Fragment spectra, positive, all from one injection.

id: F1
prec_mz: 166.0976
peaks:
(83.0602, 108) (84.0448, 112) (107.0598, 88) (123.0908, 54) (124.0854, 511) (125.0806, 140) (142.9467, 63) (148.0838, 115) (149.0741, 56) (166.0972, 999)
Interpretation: C8H12N3O+; most likely C8H11N3O as [M+H]+. No structure assigned. This scan alone may not settle the call. (p = 0.79). Elutes at 9.7 min.
Ranked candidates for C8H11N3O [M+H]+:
- N-(2,5-dimethylpyrimidin-4-yl)acetamide, CC(=O)Nc1nc(C)ncc1C (in silico) 7%
- CC(=O)Nc1cnc(C)nc1C (in silico) 3%
- CC(=O)Nc1nc(C)cnc1C (in silico) 3%
- other 87%
Peak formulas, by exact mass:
- 166.0972 C8H12N3O+ (precursor)
- 124.0854 C6H10N3+ loss of C2H2O
- 123.0908 C7H11N2+ loss of HNCO
- 107.0598 C6H7N2+ loss of C2H5NO
- 84.0448 C4H6NO+ loss of C4H6N2
- 83.0602 C4H7N2+ loss of C4H5NO

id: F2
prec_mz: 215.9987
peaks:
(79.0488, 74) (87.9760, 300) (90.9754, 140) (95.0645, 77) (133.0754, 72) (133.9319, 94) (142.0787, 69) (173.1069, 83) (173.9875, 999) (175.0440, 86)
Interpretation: Losses from the precursor: C2H2O to 173.9875. Elutes at 9.8 min.

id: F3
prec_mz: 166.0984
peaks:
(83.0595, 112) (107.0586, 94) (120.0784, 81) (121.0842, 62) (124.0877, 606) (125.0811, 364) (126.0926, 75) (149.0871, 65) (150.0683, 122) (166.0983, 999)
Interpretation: Best ion formula, uncertain: C8H12N3O+. This scan alone may not settle the call. Elutes at 9.8 min.

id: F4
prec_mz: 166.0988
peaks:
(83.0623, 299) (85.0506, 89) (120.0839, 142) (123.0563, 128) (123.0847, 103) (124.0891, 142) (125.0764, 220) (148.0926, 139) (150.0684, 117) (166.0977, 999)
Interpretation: Best ion formula, uncertain: C8H12N3O+. This scan alone may not settle the call. Elutes at 9.8 min.

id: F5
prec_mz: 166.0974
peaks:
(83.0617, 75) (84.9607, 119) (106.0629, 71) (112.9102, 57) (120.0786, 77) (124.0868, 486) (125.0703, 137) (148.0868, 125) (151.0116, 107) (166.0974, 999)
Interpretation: C8H12N3O+; most likely C8H11N3O as [M+H]+. No structure assigned. (p = 0.83). Elutes at 9.8 min.
Ranked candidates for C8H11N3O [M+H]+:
- CC(=O)Nc1cc(C)cc(N)n1 (in silico) 4%
- CC(=O)Nc1ccc(C)c(N)n1 (in silico) 4%
- CC(=O)Nc1nc(N)ccc1C (in silico) 4%
- other 88%
Peak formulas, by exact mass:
- 166.0974 C8H12N3O+ (precursor)
- 148.0868 C8H10N3+ loss of H2O
- 125.0703 C6H9N2O+ loss of C2H3N
- 124.0868 C6H10N3+ loss of C2H2O

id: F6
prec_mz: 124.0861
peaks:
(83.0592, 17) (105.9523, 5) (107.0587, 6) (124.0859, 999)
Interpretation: Ion formula C6H10N3+; adduct and structure open. This scan alone may not settle the call. (p = 0.98). Elutes at 9.8 min.
Peak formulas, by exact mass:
- 124.0859 C6H10N3+ (precursor)
- 83.0592 C4H7N2+ loss of C2H3N

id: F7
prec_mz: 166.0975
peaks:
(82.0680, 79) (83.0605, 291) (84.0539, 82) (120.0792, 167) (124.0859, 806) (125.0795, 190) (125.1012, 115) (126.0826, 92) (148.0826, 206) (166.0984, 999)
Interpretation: C8H12N3O+; most likely C8H11N3O as [M+H]+. No structure assigned. This scan alone may not settle the call. (p = 0.89). Elutes at 9.9 min.
Ranked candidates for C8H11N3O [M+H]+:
- N-(4,6-dimethylpyrimidin-2-yl)acetamide, CC(=O)Nc1nc(C)cc(C)n1 16%
- other 84%
Peak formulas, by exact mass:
- 166.0984 C8H12N3O+ (precursor)
- 124.0859 C6H10N3+ loss of C2H2O
- 83.0605 C4H7N2+ loss of C4H5NO

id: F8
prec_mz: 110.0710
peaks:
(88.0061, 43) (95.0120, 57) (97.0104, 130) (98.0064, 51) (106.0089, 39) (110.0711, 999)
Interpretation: C5H8N3+; most likely C5H7N3 as [M+H]+. No structure assigned. Elutes at 9.9 min.

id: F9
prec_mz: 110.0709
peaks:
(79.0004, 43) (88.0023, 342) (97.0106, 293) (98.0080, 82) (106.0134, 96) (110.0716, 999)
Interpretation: Ion formula C5H8N3+; adduct and structure open. This scan alone may not settle the call. Elutes at 9.9 min.

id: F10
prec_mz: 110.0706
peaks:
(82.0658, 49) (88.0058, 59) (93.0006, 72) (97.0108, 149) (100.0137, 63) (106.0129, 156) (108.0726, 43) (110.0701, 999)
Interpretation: Ion formula C5H8N3+; adduct and structure open. This scan alone may not settle the call. Elutes at 9.9 min.

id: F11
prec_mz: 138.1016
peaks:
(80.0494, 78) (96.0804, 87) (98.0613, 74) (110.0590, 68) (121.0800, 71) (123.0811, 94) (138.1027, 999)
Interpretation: Ion formula C7H12N3+; adduct and structure open. This scan alone may not settle the call. Elutes at 9.9 min.

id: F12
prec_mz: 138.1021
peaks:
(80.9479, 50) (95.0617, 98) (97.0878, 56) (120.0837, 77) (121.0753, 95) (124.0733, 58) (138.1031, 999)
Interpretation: C7H12N3+; most likely C7H11N3 as [M+H]+. No structure assigned. Elutes at 10.0 min.

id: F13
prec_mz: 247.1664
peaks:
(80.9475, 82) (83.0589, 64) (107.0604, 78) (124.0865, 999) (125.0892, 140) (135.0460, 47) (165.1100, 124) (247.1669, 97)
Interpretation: Ion formula C12H19N6+; adduct and structure open. This scan alone may not settle the call. (p = 0.97). Elutes at 10.0 min.
Peak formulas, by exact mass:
- 247.1669 C12H19N6+ (precursor)
- 124.0865 C6H10N3+
- 107.0604 C6H7N2+
- 83.0589 C4H7N2+

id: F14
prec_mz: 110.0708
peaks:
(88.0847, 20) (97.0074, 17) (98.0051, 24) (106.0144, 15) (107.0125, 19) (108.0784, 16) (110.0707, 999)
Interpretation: Best ion formula, uncertain: C5H8N3+. Elutes at 10.0 min.

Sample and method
Study organism: Homo sapiens
MS platform: maXis
Sample: strain: Gardnerella vaginalis JCP7719; setting: anaerobic; extract: SPE, 100% methanol elution; method: C18 reverse phase, positive ESI, maXis Impact HD; material: culture supernatant; medium: tryptic soy broth
Title: HMP cultures full set
MassIVE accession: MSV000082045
